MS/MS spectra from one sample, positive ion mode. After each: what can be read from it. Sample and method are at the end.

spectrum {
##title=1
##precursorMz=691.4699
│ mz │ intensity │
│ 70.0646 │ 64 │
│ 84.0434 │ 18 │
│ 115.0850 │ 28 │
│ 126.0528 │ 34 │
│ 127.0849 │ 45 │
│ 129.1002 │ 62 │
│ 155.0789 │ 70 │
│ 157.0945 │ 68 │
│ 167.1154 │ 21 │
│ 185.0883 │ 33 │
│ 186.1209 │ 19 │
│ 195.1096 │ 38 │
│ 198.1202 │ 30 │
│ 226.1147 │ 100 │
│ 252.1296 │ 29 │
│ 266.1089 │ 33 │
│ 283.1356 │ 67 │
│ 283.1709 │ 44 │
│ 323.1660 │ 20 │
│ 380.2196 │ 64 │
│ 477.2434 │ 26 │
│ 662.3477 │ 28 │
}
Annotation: Low-mass fragments fit 70.0646 C4H8N+. Commonly read as 70.0646 (proline immonium), though other structures fit. Retention time: 174 s.

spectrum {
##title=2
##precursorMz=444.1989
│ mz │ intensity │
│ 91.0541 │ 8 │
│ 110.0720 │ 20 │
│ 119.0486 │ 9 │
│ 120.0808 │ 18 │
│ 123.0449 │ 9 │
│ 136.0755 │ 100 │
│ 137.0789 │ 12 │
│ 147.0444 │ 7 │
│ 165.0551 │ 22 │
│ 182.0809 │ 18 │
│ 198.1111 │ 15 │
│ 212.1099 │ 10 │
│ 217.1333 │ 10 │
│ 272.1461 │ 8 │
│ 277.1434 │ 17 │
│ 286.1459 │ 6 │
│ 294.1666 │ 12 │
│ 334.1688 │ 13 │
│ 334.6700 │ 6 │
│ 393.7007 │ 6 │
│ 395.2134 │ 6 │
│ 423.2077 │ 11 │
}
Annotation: Candidate ion formulas, none certain: C19H30N3O9+, score 0.15. Retention time: 222 s.

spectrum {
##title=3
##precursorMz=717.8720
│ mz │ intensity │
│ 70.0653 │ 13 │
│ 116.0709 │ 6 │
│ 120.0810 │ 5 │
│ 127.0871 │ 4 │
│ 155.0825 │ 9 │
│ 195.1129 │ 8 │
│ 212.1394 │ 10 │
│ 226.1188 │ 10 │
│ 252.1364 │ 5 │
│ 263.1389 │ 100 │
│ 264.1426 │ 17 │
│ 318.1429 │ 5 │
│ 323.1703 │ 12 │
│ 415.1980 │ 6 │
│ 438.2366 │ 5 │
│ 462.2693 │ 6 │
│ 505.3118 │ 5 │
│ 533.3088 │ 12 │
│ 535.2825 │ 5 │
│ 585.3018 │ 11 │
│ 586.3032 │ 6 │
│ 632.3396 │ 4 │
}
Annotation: Low-mass fragments fit 116.0709 C5H10NO2+, 70.0653 C4H8N+. Retention time: 248 s.

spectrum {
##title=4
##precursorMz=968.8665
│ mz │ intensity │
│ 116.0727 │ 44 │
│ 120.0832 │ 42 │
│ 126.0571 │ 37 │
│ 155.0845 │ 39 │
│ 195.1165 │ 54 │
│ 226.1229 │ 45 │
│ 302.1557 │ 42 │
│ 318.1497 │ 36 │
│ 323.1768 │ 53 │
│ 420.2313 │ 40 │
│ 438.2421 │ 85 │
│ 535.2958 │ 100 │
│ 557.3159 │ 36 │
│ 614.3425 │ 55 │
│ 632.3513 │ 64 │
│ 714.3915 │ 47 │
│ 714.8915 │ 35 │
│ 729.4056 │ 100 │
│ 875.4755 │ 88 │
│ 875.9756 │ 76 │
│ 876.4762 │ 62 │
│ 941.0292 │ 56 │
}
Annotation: Tentative composition C62H114NO6+. Much of the strong signal is not assigned to this ion. Retention time: 273 s.

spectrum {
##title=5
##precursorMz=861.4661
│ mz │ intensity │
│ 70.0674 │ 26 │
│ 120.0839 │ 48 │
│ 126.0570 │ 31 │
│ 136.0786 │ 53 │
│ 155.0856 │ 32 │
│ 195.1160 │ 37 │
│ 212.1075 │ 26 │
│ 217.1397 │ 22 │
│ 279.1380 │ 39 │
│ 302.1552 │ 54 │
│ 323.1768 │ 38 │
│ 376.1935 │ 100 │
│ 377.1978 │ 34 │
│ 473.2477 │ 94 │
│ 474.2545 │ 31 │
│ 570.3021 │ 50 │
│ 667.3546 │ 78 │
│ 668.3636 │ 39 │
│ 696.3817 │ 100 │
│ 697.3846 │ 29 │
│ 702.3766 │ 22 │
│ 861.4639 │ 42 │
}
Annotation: Low-mass fragments fit 126.0570 C6H8NO2+. Retention time: 273 s.

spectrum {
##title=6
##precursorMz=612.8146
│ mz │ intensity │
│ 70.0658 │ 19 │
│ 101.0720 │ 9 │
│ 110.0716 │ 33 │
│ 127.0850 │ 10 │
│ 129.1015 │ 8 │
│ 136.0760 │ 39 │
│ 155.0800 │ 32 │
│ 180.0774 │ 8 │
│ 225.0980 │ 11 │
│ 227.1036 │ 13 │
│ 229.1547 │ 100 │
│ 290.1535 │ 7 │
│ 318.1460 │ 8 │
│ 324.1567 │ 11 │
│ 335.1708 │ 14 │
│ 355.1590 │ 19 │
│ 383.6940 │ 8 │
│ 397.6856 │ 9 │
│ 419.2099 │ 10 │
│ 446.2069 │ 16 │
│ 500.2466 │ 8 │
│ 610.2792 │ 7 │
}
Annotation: Low-mass fragments fit 101.0720 C4H9N2O+, 70.0658 C4H8N+. Commonly read as 70.0658 (proline immonium), though other structures fit. Retention time: 216 s.

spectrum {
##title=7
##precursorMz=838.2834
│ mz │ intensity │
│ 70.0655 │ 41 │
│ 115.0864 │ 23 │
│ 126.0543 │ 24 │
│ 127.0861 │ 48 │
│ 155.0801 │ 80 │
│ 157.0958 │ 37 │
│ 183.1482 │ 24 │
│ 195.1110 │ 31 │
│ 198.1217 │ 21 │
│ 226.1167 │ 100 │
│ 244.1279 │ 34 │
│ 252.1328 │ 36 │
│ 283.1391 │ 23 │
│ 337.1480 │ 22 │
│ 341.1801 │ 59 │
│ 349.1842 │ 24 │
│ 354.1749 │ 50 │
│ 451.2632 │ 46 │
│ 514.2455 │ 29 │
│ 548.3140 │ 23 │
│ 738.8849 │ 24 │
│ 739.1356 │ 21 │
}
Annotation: Low-mass fragments fit 115.0864 C5H11N2O+, 70.0655 C4H8N+. Commonly read as 70.0655 (proline immonium), though other structures fit. Retention time: 183 s.

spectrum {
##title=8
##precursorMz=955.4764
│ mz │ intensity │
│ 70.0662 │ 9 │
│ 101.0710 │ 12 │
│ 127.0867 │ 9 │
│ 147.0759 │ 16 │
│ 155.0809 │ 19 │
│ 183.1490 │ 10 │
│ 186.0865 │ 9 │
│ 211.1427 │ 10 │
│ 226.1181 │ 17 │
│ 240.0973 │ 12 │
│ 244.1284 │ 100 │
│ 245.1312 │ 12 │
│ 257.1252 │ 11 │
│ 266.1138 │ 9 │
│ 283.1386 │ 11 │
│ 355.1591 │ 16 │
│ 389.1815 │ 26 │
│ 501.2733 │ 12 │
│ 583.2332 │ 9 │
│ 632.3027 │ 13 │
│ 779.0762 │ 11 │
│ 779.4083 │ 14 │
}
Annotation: Low-mass fragments fit 147.0759 C5H11N2O3+, 101.0710 C4H9N2O+, 70.0662 C4H8N+. Retention time: 218 s.

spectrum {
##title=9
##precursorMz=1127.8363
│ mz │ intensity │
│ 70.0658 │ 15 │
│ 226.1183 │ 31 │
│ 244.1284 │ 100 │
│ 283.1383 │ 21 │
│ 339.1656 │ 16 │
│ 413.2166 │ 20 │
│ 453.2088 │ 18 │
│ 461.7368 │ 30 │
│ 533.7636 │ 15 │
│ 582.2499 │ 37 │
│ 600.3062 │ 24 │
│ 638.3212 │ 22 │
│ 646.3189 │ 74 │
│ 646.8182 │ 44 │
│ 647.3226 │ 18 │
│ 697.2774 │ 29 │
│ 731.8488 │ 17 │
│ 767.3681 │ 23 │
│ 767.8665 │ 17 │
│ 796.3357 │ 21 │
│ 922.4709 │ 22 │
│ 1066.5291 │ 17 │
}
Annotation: Low-mass fragments fit 70.0658 C4H8N+. Commonly read as 70.0658 (proline immonium), though other structures fit. Retention time: 213 s.

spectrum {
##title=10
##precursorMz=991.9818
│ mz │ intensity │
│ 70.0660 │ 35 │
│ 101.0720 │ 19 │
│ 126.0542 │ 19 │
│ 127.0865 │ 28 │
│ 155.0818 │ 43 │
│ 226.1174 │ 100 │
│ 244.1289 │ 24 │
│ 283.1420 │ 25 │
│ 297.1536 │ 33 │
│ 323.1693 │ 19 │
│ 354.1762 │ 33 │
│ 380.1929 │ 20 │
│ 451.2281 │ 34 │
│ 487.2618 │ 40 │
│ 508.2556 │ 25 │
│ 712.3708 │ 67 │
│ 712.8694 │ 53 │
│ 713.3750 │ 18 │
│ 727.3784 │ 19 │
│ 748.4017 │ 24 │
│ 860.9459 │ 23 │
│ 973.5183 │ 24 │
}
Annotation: Low-mass fragments fit 101.0720 C4H9N2O+, 70.0660 C4H8N+. Commonly read as 70.0660 (proline immonium), though other structures fit. Retention time: 192 s.

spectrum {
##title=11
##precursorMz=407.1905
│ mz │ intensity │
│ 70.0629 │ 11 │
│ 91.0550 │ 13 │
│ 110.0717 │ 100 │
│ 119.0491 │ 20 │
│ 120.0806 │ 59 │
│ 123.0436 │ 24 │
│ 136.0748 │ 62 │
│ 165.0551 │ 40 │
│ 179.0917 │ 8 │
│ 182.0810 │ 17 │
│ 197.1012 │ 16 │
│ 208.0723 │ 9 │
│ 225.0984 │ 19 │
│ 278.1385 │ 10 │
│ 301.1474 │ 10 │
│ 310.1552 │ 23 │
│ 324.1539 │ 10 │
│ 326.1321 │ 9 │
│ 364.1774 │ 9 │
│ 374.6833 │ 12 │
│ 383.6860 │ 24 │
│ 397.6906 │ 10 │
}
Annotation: Low-mass fragments fit 91.0550 C7H7+. Retention time: 215 s.

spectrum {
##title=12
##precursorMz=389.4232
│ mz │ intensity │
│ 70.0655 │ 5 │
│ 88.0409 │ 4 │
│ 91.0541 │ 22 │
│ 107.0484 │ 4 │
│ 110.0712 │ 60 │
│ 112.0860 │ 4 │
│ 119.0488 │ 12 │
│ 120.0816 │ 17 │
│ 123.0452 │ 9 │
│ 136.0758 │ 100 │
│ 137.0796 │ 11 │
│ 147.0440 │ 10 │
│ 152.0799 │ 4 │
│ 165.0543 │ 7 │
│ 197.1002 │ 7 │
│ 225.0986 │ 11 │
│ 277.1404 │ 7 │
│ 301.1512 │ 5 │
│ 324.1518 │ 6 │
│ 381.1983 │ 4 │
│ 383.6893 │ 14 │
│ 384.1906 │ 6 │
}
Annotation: Low-mass fragments fit 120.0816 C8H10N+, 70.0655 C4H8N+. Commonly read as 120.0816 (phenylalanine immonium), though other structures fit. Retention time: 220 s.

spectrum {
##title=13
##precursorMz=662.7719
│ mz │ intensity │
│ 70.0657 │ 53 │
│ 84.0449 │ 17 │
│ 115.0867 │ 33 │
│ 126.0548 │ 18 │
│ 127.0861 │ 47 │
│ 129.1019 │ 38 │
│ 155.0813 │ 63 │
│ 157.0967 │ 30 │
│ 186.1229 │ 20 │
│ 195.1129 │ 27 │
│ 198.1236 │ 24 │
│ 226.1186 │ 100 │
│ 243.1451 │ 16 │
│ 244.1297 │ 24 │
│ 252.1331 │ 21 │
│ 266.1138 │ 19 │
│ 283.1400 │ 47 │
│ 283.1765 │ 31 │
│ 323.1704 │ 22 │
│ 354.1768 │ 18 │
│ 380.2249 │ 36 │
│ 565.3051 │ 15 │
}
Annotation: Low-mass fragments fit 115.0867 C5H11N2O+, 84.0449 C4H6NO+, 70.0657 C4H8N+. Commonly read as 84.0449 (glutamate or glutamine fragment), 70.0657 (proline immonium), though other structures fit. Retention time: 177 s.

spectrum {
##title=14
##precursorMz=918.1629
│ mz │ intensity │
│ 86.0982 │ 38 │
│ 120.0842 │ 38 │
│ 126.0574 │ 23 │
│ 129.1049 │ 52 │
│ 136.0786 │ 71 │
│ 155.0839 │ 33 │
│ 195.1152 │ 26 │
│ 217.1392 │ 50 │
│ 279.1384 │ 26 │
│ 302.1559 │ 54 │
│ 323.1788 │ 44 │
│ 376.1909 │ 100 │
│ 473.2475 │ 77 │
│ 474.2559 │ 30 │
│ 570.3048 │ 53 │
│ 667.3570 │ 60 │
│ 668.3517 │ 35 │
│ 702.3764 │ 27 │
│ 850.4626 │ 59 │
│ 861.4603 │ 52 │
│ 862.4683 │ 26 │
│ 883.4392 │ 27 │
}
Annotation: Low-mass fragments fit 86.0982 C5H12N+. Commonly read as 86.0982 (leucine or isoleucine immonium), though other structures fit. Retention time: 273 s.

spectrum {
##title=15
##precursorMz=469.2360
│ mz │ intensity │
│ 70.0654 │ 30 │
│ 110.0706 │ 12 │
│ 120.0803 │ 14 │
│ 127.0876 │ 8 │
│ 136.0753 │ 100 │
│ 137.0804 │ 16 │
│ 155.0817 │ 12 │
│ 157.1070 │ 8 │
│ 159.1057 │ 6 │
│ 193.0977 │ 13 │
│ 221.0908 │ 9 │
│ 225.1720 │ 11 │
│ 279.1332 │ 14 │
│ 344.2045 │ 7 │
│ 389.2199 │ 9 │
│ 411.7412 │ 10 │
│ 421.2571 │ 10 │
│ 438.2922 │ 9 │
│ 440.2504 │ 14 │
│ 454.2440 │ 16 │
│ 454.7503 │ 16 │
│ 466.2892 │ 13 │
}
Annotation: Low-mass fragments fit 70.0654 C4H8N+. Commonly read as 70.0654 (proline immonium), though other structures fit. Retention time: 212 s.

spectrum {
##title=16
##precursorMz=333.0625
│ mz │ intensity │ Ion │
│ 84.0828 │ 5 │ C5H10N+ │
│ 93.0440 │ 5 │  │
│ 105.0319 │ 6 │ C5H6NaO+ │
│ 110.0704 │ 17 │  │
│ 136.0733 │ 5 │  │
│ 149.0596 │ 15 │ C9H9O2+ │
│ 333.0621 │ 100 │ precursor │
}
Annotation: [M+Na]+ of C12H14N4O4S, probably Sulfadimethoxine, COc1cc(NS(=O)(=O)c2ccc(N)cc2)nc(OC)n1. Likely class: Benzene and substituted derivatives. Another ion of the same compound would help confirm this. Retention time: 245 s.

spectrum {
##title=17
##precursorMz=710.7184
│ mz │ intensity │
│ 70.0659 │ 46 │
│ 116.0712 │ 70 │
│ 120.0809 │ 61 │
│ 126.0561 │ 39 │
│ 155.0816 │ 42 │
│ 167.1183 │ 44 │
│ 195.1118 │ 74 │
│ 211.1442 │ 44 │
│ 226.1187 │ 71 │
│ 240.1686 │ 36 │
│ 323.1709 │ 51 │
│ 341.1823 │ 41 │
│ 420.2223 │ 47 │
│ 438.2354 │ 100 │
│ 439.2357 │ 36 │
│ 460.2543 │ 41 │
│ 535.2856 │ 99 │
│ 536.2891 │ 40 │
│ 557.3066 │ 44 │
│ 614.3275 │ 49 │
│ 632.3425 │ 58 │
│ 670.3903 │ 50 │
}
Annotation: Low-mass fragments fit 116.0712 C5H10NO2+, 70.0659 C4H8N+. Commonly read as 70.0659 (proline immonium), though other structures fit. Retention time: 249 s.

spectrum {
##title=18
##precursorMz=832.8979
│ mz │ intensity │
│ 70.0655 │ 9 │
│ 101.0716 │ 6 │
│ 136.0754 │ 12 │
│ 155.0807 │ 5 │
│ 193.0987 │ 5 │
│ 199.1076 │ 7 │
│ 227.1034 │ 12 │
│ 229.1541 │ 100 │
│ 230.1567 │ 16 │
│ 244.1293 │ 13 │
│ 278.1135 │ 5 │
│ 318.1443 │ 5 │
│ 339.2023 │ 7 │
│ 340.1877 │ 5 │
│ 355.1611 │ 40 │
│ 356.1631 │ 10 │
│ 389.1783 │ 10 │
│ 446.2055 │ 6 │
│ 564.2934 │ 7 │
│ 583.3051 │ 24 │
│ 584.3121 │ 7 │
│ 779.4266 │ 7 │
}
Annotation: Low-mass fragments fit 101.0716 C4H9N2O+, 70.0655 C4H8N+. Retention time: 234 s.

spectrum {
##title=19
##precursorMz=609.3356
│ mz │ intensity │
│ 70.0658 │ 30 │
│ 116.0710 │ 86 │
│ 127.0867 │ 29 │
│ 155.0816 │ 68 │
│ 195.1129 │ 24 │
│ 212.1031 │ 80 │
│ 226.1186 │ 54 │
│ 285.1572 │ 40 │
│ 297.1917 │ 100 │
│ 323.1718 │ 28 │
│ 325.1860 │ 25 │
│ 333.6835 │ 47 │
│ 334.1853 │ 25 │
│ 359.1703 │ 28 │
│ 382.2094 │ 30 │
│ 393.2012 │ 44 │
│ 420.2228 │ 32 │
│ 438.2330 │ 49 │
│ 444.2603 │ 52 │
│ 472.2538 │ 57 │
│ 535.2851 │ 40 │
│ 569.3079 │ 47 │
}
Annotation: Low-mass fragments fit 116.0710 C5H10NO2+, 70.0658 C4H8N+. Commonly read as 70.0658 (proline immonium), though other structures fit. Retention time: 231 s.

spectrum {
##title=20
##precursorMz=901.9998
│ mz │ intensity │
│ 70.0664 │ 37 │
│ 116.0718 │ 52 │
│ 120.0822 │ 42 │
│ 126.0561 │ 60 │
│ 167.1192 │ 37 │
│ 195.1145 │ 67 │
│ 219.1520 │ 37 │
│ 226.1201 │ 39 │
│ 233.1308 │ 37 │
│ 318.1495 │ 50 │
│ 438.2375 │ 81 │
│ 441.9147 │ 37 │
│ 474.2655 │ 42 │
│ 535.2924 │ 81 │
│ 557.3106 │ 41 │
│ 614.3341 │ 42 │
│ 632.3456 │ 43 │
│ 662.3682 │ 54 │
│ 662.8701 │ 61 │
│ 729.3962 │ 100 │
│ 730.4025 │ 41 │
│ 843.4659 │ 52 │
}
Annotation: Low-mass fragments fit 116.0718 C5H10NO2+, 70.0664 C4H8N+. Commonly read as 70.0664 (proline immonium), though other structures fit. Retention time: 257 s.

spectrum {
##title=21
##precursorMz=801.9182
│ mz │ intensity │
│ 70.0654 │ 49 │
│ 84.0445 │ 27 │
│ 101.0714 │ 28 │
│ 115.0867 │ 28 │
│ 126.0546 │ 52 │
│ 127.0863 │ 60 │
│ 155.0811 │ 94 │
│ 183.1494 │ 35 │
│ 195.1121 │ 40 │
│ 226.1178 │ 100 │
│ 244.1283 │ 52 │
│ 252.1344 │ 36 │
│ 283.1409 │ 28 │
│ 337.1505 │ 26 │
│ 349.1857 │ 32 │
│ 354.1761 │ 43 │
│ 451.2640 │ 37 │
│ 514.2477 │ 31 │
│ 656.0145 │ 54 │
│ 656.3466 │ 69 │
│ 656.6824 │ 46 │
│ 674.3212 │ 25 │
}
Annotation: Low-mass fragments fit 115.0867 C5H11N2O+, 101.0714 C4H9N2O+, 70.0654 C4H8N+. Commonly read as 70.0654 (proline immonium), though other structures fit. Retention time: 186 s.

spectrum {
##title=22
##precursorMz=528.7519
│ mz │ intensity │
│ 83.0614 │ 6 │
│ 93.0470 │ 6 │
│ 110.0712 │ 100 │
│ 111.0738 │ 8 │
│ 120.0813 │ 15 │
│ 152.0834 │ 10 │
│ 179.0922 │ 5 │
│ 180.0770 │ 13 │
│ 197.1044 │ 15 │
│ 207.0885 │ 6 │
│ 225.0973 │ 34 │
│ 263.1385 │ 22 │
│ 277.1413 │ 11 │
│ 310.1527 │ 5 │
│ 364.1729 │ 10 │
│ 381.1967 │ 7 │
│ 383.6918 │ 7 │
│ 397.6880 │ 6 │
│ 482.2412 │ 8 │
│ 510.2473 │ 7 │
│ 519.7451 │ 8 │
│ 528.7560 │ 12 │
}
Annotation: Low-mass fragments fit 83.0614 C4H7N2+. Retention time: 200 s.

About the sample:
Species: Homo sapiens
Instrument: maXis
Extract: methanol
Time: time point 6
Material: saliva
Project: SEED - Saliva Metabolomics
Repository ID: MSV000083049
